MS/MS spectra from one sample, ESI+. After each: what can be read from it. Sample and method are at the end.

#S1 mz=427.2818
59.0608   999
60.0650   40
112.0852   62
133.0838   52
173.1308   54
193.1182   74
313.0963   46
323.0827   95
By mass alone: 59.0608 C2H7N2+. Ranked ion formulas (unconfirmed): C22H39N2O6+ (39% of fragment height). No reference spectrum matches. Retention time: 0.9 min. Energy setting: 20.

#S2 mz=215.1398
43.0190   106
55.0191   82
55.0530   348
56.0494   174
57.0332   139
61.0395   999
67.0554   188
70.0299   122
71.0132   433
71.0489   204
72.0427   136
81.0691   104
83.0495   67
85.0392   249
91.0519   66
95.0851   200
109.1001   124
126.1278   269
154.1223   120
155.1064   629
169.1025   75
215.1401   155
Tentatively Dethiobiotin, CC1NC(=O)NC1CCCCCC(=O)O (C10H18N2O3, [M+H]+). Estimated probability 0.56. Retention time: 0.9 min. Energy setting: 20.
Peak formulas, by exact mass: 215.1401 C10H19N2O3+ precursor | 155.1064 C9H15O2+ loss of CH4N2O | 154.1223 C9H16NO+ loss of CH3NO2 | 126.1278 C8H16N+ loss of C2H3NO3 | 109.1001 C8H13+ loss of C2H6N2O3 | 95.0851 C7H11+ loss of C3H8N2O3 | 85.0392 C3H5N2O+ loss of C7H14O2 | 83.0495 C5H7O+ loss of C5H12N2O2 | 81.0691 C6H9+ loss of C4H10N2O3 | 71.0489 C4H7O+ loss of C6H12N2O2 | 71.0132 C3H3O2+ loss of C7H16N2O | 57.0332 C3H5O+ loss of C7H14N2O2 | 56.0494 C3H6N+ loss of C7H13NO3
Chance of each structure for C10H18N2O3 [M+H]+: Dethiobiotin, CC1NC(=O)NC1CCCCCC(=O)O (0.56) | not listed (0.44)

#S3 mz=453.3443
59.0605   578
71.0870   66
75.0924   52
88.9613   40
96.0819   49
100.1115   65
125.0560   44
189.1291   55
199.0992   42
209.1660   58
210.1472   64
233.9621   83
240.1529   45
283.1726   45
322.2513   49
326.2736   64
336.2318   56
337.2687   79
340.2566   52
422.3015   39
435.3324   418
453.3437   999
Neutral losses: H2O to 435.3324. By mass alone: 100.1115 C6H14N+, 59.0605 C2H7N2+. Ranked ion formulas (unconfirmed): C24H45N4O4+ (45% of fragment height). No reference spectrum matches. Retention time: 1.0 min. Energy setting: 20.

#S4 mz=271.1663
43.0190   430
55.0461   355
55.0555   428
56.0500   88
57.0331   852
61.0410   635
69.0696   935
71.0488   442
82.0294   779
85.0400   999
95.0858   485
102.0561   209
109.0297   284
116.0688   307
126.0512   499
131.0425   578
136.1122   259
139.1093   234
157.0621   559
By mass alone: 136.1122 C9H14N+, 95.0858 C7H11+, 85.0400 C3H5N2O+, 71.0488 C4H7O+, 69.0696 C5H9+, 57.0331 C3H5O+. Ranked ion formulas (unconfirmed): C13H23N2O4+ (39% of fragment height). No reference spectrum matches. Retention time: 0.9 min. Energy setting: 20.

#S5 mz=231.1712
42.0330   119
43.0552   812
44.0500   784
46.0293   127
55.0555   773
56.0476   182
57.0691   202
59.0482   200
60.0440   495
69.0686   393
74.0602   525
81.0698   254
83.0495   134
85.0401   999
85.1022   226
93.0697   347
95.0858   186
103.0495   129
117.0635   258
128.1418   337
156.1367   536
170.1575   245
Tentative composition C11H23N2O3+. Estimated probability 0.55. Retention time: 0.9 min. Energy setting: 20.
Peak formulas, by exact mass: 103.0495 C3H7N2O2+ loss of C8H16O | 95.0858 C7H11+ loss of C4H12N2O3 | 93.0697 C7H9+ loss of C4H14N2O3 | 85.0401 C3H5N2O+ loss of C8H18O2 | 83.0495 C5H7O+ loss of C6H16N2O2 | 81.0698 C6H9+ loss of C5H14N2O3 | 74.0602 C3H8NO+ loss of C8H15NO2 | 60.0440 C2H6NO+ loss of C9H17NO2 | 59.0482 C3H7O+ loss of C8H16N2O2 | 57.0691 C4H9+ loss of C7H14N2O3 | 46.0293 CH4NO+ loss of C10H19NO2 | 44.0500 C2H6N+ loss of C9H17NO3 | 42.0330 C2H4N+ loss of C9H19NO3

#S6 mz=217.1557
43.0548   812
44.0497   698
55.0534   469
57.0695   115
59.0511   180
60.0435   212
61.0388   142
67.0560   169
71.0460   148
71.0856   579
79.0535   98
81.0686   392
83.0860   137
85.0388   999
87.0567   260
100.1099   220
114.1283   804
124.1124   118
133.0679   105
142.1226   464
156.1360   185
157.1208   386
Tentative composition C10H21N2O3+. Estimated probability 0.63. Retention time: 0.9 min. Energy setting: 20.
Peak formulas, by exact mass: 142.1226 C8H16NO+ loss of C2H5NO2 | 124.1124 C8H14N+ loss of C2H7NO3 | 114.1283 C7H16N+ loss of C3H5NO3 | 85.0388 C3H5N2O+ loss of C7H16O2 | 83.0860 C6H11+ loss of C4H10N2O3 | 79.0535 C6H7+ loss of C4H14N2O3 | 71.0856 C5H11+ loss of C5H10N2O3 | 60.0435 C2H6NO+ loss of C8H15NO2 | 57.0695 C4H9+ loss of C6H12N2O3 | 55.0534 C4H7+ loss of C6H14N2O3 | 44.0497 C2H6N+ loss of C8H15NO3 | 43.0548 C3H7+ loss of C7H14N2O3

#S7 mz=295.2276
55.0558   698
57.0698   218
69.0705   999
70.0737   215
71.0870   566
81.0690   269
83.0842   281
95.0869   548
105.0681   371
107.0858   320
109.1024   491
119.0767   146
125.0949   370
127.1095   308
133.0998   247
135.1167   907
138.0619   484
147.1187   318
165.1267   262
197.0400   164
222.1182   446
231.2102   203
Composition C18H31O3+; not identified further. Retention time: 1.0 min. Energy setting: 20.

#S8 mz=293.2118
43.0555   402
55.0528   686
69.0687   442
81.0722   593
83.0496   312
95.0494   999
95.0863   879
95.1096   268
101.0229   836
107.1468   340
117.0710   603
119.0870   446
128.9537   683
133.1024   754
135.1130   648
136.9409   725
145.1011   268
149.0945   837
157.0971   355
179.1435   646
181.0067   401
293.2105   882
Tentative composition C18H29O3+. Retention time: 1.0 min. Energy setting: 20.

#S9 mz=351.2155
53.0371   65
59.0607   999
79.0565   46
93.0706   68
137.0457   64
By mass alone: 137.0457 C5H5N4O+, 59.0607 C2H7N2+. Formula: undetermined. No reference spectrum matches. Retention time: 0.9 min. Energy setting: 20.

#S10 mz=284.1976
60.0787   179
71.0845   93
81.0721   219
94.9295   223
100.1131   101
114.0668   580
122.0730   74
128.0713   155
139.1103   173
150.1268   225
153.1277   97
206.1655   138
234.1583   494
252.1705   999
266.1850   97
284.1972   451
Neutral losses: CH4O to 252.1705. By mass alone: 153.1277 C10H17O+. Formula: undetermined. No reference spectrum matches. Retention time: 0.9 min. Energy setting: 20.

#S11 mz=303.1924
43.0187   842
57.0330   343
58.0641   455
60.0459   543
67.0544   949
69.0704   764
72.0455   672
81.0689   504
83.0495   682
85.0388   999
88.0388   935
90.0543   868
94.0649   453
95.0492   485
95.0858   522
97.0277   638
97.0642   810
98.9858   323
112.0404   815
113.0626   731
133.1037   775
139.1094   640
By mass alone: 95.0858 C7H11+, 95.0492 C6H7O+, 94.0649 C6H8N+, 90.0543 C3H8NO2+, 88.0388 C3H6NO2+, 83.0495 C5H7O+, 69.0704 C5H9+, 67.0544 C5H7+, 57.0330 C3H5O+. Formula: undetermined. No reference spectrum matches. Retention time: 0.9 min. Energy setting: 20.

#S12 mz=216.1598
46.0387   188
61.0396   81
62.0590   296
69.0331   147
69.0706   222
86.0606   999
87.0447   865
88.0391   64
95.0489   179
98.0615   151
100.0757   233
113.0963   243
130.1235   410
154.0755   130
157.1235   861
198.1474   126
Likely formula C11H21NO3 ([M+H]+, ion C11H22NO3+). Estimated probability 0.86. Retention time: 0.8 min. Energy setting: 20.
Peak formulas, by exact mass: 130.1235 C7H16NO+ loss of C4H6O2 | 113.0963 C7H13O+ loss of C4H9NO2 | 100.0757 C5H10NO+ loss of C6H12O2 | 95.0489 C6H7O+ loss of C5H15NO2 | 88.0391 C3H6NO2+ loss of C8H16O | 87.0447 C4H7O2+ loss of C7H15NO | 86.0606 C4H8NO+ loss of C7H14O2 | 69.0706 C5H9+ loss of C6H13NO3 | 69.0331 C4H5O+ loss of C7H17NO2

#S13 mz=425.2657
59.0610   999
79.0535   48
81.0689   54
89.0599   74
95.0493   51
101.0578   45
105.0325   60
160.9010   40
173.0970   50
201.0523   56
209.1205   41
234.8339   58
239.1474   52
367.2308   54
By mass alone: 95.0493 C6H7O+, 89.0599 C4H9O2+. Formula: undetermined. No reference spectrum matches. Retention time: 1.0 min. Energy setting: 20.

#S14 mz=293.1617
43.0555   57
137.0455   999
Tentative composition C14H21N4O3+. The call may need more than this one scan. Estimated probability 0.76. Retention time: 0.9 min. Energy setting: 20.
Peak formulas, by exact mass: 137.0455 C5H5N4O+ loss of C9H16O2

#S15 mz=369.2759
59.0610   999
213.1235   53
Tentative composition C20H37N2O4+. Estimated probability 0.63. Retention time: 1.0 min. Energy setting: 20.
Peak formulas, by exact mass: 213.1235 C10H17N2O3+ loss of C10H20O | 59.0610 C2H7N2+

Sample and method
Species named by the depositors: Mesocricetus auratus
MS platform: Agilent 6545 QTOF
Sample: material: Brain; chromatography: Reversed phase; Agilent InfinityLab Poroshell 120 EC-C18 (100 x 3mm,2.7um)
Study: Advanced Lipidomics Using UHPLC-ESI-QTOF-MS/MS Reveals Novel Lipids in Hibernating Syrian Hamsters
Accession: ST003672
